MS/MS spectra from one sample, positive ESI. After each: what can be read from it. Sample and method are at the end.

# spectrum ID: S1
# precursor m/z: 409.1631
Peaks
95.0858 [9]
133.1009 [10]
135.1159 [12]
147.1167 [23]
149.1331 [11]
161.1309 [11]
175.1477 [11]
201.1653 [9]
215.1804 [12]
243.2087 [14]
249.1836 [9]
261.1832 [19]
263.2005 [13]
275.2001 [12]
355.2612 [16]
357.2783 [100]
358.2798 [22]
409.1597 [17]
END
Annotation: Tentative composition C22H26NaO6+. This scan alone may not settle the call. Much of the strong signal is not assigned to this ion. tR 334 s.

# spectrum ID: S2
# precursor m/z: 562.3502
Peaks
120.0799 [5] C8H10N+
123.1183 [1]
183.1043 [2] C13H13N+•
188.0670 [9] C9H11NNaO2+
196.1110 [3] C14H14N+
197.1187 [4] C14H15N+•
198.1216 [1]
211.1336 [5]
222.1559 [1]
290.1422 [2]
291.1327 [2]
321.2568 [2] C24H33+
397.2711 [12]
398.2754 [2]
544.3428 [7]
545.3434 [1]
560.3343 [7]
562.3503 [100] C33H49NNaO5+ precursor
END
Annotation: [M+Na]+ of C33H49NO5; a weak lead is Phenylalanine conjugated chenodeoxycholic acid, CC(CCC(=O)NC(Cc1ccccc1)C(=O)O)C1CCC2C3C(O)CC4CC(O)CCC4(C)C3CCC12C or something close to it. (p = 0.59). tR 377 s.
Possible structures for C33H49NO5 [M+Na]+ (probability): Phenylalanine conjugated chenodeoxycholic acid, CC(CCC(=O)NC(Cc1ccccc1)C(=O)O)C1CCC2C3C(O)CC4CC(O)CCC4(C)C3CCC12C 10% | Phe-DCA, CC(CCC(=O)NC(Cc1ccccc1)C(=O)O)C1CCC2C3CCC4CC(O)CCC4(C)C3CC(O)C12C 6% | other 84%

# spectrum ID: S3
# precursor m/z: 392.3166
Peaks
109.1014 [27] C8H13+
119.0853 [29] C9H11+
135.1178 [27]
147.1174 [41]
159.1164 [45] C12H15+
161.1328 [40] C12H17+
173.1321 [28] C13H17+
187.1484 [34] C14H19+
199.1477 [29] C15H19+
201.1622 [45] C15H21+
211.1481 [37] C16H19+
213.1633 [35] C16H21+
215.1789 [77] C16H23+
229.1596 [36]
321.2587 [68]
339.2683 [100] C24H35O+ (2 H2O + NH3 lost)
355.2617 [35]
356.2947 [86] C24H38NO+ (2 H2O lost)
END
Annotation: [M+H]+ of C24H41NO3; a weak lead is CC(CCC(N)=O)C1CCC2C3CCC4CC(O)CCC4(C)C3CC(O)C12C or something close to it. Likely class: Steroids and steroid derivatives. (p = 0.52). tR 329 s.
Possible structures for C24H41NO3 [M+H]+ (probability): CC(CCC(N)=O)C1CCC2C3CCC4CC(O)CCC4(C)C3CC(O)C12C 38% | CC(CCC(N)=O)C1CCC2C3C(O)CC4CC(O)CCC4(C)C3CCC12C 11% | other 51%

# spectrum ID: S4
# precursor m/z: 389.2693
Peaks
105.0696 [61] C8H9+
119.0854 [45] C9H11+
133.1006 [69] C10H13+
135.1183 [76]
147.1154 [61] C11H15+
159.1148 [100]
171.1173 [46] C13H15+
173.1324 [75] C13H17+
183.1156 [46] C14H15+
187.1454 [42]
195.1403 [41]
197.1297 [40]
199.1479 [43] C15H19+
211.1517 [50]
213.1617 [50]
335.2375 [68] C24H31O+ (3 H2O lost)
337.2512 [41]
353.2479 [80] C24H33O2+ (2 H2O lost)
END
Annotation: The ion is C24H37O4+. (p = 1.00). tR 327 s.

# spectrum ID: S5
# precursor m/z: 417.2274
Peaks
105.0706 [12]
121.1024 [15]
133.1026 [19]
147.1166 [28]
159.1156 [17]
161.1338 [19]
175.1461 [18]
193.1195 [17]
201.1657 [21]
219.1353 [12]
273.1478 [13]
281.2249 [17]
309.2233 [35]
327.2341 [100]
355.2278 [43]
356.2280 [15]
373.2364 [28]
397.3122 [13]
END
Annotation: Tentative composition C24H33O6+. tR 333 s.

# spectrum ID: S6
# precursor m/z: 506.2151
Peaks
118.0848 [8]
149.0690 [3]
177.1622 [4] C13H21+
183.1021 [6] C11H14NNa+•
184.1059 [6] C6H15N3NaO2+
196.1104 [9] C14H14N+
197.1178 [43] C11H17O3+
198.1213 [7]
201.1249 [4] C12H18NaO+
211.0986 [34] C14H13NO+•
211.1324 [5] C12H19O3+
212.1010 [13]
216.0536 [4]
309.2530 [4]
353.2411 [3]
445.2044 [4]
472.2592 [5]
506.2153 [100] C28H29N5NaO3+ precursor
END
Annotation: Likely formula C28H29N5O3 ([M+Na]+, ion C28H29N5NaO3+). This ion alone may not settle the call. (p = 0.72). tR 345 s.

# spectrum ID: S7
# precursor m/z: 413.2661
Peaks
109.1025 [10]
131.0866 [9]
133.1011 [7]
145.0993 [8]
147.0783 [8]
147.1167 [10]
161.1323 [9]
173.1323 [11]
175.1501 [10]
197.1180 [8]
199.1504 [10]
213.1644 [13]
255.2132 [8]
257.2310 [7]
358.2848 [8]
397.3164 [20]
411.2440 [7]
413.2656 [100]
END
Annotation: Likely formula C24H38O4 ([M+Na]+, ion C24H38NaO4+). tR 341 s.

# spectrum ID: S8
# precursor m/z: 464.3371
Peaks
133.1007 [14] C10H13+
147.1179 [17]
161.1320 [28] C12H17+
171.1158 [15] C13H15+
172.0988 [21]
199.1447 [18]
201.1627 [14] C15H21+
211.1458 [16]
215.1785 [38] C16H23+
225.1621 [19] C17H21+
227.1794 [22] C17H23+
229.1572 [20] C16H21O+
243.1736 [15] C17H23O+
321.2584 [53] C24H33+
322.2653 [17] C24H34+•
339.2682 [75] C24H35O+
428.3176 [100]
431.2473 [27]
END
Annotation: The ion is C27H46NO5+. (p = 1.00). tR 334 s.

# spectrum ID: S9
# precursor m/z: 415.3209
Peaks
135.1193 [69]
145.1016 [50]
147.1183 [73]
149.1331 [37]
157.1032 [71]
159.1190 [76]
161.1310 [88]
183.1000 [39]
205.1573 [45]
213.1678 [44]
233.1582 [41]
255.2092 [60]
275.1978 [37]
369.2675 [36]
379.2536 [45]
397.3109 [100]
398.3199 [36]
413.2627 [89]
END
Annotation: The ion is C27H43O3+. tR 328 s.

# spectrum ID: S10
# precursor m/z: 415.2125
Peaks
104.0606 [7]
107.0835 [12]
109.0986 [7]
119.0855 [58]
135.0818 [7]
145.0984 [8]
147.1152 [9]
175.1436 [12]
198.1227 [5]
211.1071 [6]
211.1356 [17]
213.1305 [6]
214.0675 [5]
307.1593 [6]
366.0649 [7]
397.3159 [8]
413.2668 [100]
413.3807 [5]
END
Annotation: The ion is C24H31O6+. This scan alone may not settle the call. Much of the strong signal is not assigned to this ion. tR 346 s.

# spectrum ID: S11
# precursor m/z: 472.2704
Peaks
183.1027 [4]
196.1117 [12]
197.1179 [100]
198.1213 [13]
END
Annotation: Tentative composition C27H38NO6+. This scan alone may not settle the call. tR 339 s.

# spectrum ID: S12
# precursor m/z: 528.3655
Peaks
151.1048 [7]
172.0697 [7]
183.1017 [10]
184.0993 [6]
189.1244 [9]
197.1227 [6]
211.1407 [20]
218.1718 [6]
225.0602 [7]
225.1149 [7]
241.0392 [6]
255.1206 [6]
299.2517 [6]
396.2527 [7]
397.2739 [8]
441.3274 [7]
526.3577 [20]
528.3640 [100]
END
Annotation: Tentative composition C30H51NNaO5+. This scan alone may not settle the call. tR 374 s.

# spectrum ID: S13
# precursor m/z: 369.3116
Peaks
105.0704 [5] C8H9+
108.0669 [4]
179.1577 [7]
189.1639 [4] C14H21+
263.2509 [4]
269.9307 [4]
284.1157 [5]
291.2760 [25]
292.2749 [4]
305.2950 [19] C20H37N2+ (CH2O2 + H2O lost)
321.2895 [93] C20H37N2O+ (CH4O2 lost)
322.2910 [25]
323.2982 [5]
333.0594 [4]
333.2881 [17] C21H37N2O+ (2 H2O lost)
351.2991 [100] C21H39N2O2+ (H2O lost)
352.3064 [28]
353.3076 [9]
END
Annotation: Likely formula C21H40N2O3 ([M+H]+, ion C21H41N2O3+). (p = 0.79). tR 353 s.

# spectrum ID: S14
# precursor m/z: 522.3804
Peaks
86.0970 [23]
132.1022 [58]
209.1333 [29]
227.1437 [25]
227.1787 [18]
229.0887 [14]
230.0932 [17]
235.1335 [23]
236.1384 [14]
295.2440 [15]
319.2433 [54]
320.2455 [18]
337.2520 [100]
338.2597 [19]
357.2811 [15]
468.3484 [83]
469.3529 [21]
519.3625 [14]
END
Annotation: The ion is C30H52NO6+. This scan alone may not settle the call. tR 331 s.

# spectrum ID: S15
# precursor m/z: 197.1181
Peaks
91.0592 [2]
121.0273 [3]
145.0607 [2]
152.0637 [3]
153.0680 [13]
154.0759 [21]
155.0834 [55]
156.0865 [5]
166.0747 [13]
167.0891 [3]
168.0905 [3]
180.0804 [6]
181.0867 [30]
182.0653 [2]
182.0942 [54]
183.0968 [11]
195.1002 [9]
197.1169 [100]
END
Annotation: The ion is C11H17O3+. Possibly formed in the source. tR 342 s.

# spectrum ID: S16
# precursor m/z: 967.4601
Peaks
210.0909 [12] C14H12NO+
211.0971 [100]
212.1002 [14]
484.2338 [13]
485.2357 [4]
END
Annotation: Tentative composition C56H59N10O6+. This ion alone may not settle the call. (p = 0.67). tR 345 s.

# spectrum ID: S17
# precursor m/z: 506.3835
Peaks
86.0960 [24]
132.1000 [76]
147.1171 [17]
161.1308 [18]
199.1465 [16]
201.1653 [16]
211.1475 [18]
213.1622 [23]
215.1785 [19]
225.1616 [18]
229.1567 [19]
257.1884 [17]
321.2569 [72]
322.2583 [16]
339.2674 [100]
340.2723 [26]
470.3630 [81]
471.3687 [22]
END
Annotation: The ion is C30H52NO5+. tR 374 s.

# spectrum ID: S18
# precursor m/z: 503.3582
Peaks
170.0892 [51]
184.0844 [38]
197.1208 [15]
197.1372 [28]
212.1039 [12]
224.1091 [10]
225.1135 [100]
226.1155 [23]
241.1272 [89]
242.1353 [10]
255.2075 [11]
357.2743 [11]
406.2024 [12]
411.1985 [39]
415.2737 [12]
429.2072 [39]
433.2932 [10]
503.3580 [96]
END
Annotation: The ion is C28H47N4O4+. This scan alone may not settle the call. tR 357 s.

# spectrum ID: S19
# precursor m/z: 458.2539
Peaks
183.1010 [10] C10H15O3+
196.1109 [10] C14H14N+
197.1176 [100] C11H17O3+
198.1202 [17]
211.1348 [8]
212.1411 [2]
443.2337 [7]
444.2383 [3]
458.2547 [46] C26H36NO6+ precursor
END
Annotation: Tentative composition C26H36NO6+. This scan alone may not settle the call. (p = 0.74). tR 350 s.

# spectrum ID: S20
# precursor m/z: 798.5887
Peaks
129.1050 [3]
136.0751 [7] C8H10NO+
183.1003 [7] C10H15O3+
196.1118 [18] C14H14N+
197.1187 [100] C14H15N+•
198.1221 [11]
199.1014 [4]
211.1308 [7]
309.2522 [4]
373.2782 [7]
391.2785 [5]
409.1654 [20]
410.1695 [8]
413.2659 [8] C26H37O4+
483.2216 [3]
486.2526 [12]
616.1685 [3]
680.4185 [3]
END
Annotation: Tentative composition C48H80NO8+. This ion alone may not settle the call. (p = 0.84). tR 341 s.

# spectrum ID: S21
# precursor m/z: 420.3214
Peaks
95.0604 [7] C5H7N2+
110.0706 [99] C5H8N3+
112.0531 [4]
121.0623 [5]
135.1284 [5]
144.1042 [6]
145.0612 [9] C5H9N2O3+
145.0999 [5] C11H13+
156.0760 [100] C6H10N3O2+
157.0766 [9]
197.1250 [6]
202.1046 [4]
217.1498 [5]
238.2288 [5]
241.1170 [4]
263.1998 [6] C17H27O2+
417.3302 [4]
420.3176 [12] C24H42N3O3+ precursor
END
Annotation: Tentatively the lipid FA 18:1 amide of histidine (C24H41N3O3, [M+H]+). (p = 0.54). tR 377 s.

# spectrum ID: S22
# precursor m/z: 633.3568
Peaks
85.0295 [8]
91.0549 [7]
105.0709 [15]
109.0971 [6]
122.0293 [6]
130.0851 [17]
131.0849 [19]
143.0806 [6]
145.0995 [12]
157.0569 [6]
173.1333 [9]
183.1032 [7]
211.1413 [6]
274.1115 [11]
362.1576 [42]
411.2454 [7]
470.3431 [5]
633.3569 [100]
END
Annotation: Fragments with one fitting formula: 143.0806 C6H11N2O2+, 131.0849 C10H11+. tR 352 s.

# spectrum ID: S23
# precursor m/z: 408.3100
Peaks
105.0689 [8] C8H9+
133.1008 [7] C10H13+
145.1011 [9] C11H13+
147.1129 [7]
159.1161 [15] C12H15+
185.1318 [8] C14H17+
199.1472 [7] C15H19+
213.1651 [7]
215.1813 [9]
245.1532 [7]
255.2098 [7]
261.1822 [8]
273.1895 [7]
301.2132 [6]
337.2529 [14] C24H33O+ (H9NO3 lost)
355.2627 [100] C24H35O2+ (2 H2O + NH3 lost)
356.2687 [19]
373.2710 [8] C24H37O3+ (H2O + NH3 lost)
END
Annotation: [M+NH4]+ of C24H38O4; a weak lead is 7alpha-hydroxy-3-oxo-5beta-cholan-24-oate, CC(CCC(=O)O)C1CCC2C3C(O)CC4CC(=O)CCC4(C)C3CCC12C or something close to it. Likely class: Steroids and steroid derivatives. (p = 0.65). tR 347 s.
Possible structures for C24H38O4 [M+NH4]+ (probability): Apocholic acid, CC(CCC(=O)O)C1CCC2=C3CCC4CC(O)CCC4(C)C3CC(O)C21C 30% | 7alpha-hydroxy-3-oxo-5beta-cholan-24-oate, CC(CCC(=O)O)C1CCC2C3C(O)CC4CC(=O)CCC4(C)C3CCC12C 12% | other 58%

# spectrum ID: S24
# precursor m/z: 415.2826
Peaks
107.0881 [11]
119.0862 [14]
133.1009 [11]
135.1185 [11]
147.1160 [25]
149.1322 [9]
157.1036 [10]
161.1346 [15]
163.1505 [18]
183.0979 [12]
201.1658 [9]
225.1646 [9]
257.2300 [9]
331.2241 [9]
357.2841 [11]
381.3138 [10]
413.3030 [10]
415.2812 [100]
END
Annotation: Likely ChenoDeoxyCholic acid, CC(CCC(=O)O)C1CCC2C3C(O)CC4CC(O)CCC4(C)C3CCC12C or a close isomer (C24H40O4, [M+Na]+). tR 336 s.

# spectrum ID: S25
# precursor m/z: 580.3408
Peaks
81.0695 [11] C6H9+
109.0995 [13]
116.0180 [12]
121.1014 [13] C9H13+
130.0468 [8]
137.1335 [12]
142.0325 [10] C6H8NOS+
144.0084 [10]
149.1319 [11] C11H17+
162.0212 [87] C5H8NO3S+
179.0471 [100]
180.0569 [9]
187.0522 [7] C7H11N2O2S+
215.0480 [9]
233.0590 [61]
245.0590 [13]
291.0646 [12]
308.0883 [34]
END
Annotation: [M+H]+ of C30H49N3O6S; a weak lead is CC(C)=CCCC(C)=CCCC(C)=CCCC(C)=CCSCC(NC(=O)CCC(N)C(=O)O)C(=O)NCC(=O)O or something close to it. (p = 0.62). tR 380 s.
Possible structures for C30H49N3O6S [M+H]+ (probability): CC(C)=CCCC(C)=CCCC(C)=CCCC(C)=CCSCC(NC(=O)CCC(N)C(=O)O)C(=O)NCC(=O)O 62% | CC(C)=CCCC(C)=CCCC(C)=CCCC(C)=CCNC(CCC(=O)NC(CS)C(=O)NCC(=O)O)C(=O)O 9% | other 29%

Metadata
Species: Mus musculus
MS platform: impact
Sample: extract: methanol-water (1:1); material: caecum tissue; method: C18 RP-UHPLC, Bruker Maxis Impact, positive ESI; health: healthy
Dataset: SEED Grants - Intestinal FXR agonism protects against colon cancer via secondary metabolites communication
Keywords: SEED Grants, Mouse, GNPS, Metabolomics
